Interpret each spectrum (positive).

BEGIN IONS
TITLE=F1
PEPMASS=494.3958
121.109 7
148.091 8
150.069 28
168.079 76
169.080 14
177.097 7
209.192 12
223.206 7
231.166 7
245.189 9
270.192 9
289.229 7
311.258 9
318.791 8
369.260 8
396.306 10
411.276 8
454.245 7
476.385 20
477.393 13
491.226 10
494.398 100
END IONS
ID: Neutral losses: H2O to 476.385. Tentative formulas, best first: C28H52N3O4+, score 0.44. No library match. Retention time: 8.6 min.

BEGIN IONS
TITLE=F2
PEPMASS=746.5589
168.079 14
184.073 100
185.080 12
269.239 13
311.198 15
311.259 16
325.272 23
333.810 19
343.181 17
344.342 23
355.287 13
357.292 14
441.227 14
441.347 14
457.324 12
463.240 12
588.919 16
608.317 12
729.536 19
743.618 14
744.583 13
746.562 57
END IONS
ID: Neutral losses: NH3 to 729.536. Tentative formulas, best first: C41H82NO6P2+, score 0.18. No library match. Retention time: 8.6 min.

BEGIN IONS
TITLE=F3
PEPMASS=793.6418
104.108 5 C5H14NO+
124.997 5
136.935 7
168.079 8 C5H15NO3P+
169.082 7 C4H13N2O5+
181.812 6
184.075 100
185.078 8
311.262 5
337.109 5
355.274 5
400.285 5
413.279 9
433.227 4
475.280 7
791.665 7
791.752 5
793.646 27 C43H90N2O8P+ (precursor)
END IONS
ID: Ion formula probably C43H90N2O8P+. (p = 0.65). Retention time: 8.7 min.

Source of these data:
Organism or sample type: Tunicata
Mass spectrometer: Bruker Maxis qTOF
Preparation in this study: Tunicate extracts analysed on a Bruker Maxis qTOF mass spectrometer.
Run details: material: tunicate extract; method: Bruker Maxis qTOF; setting: South Africa marine collection
Study: South African Tunicate Collection
MassIVE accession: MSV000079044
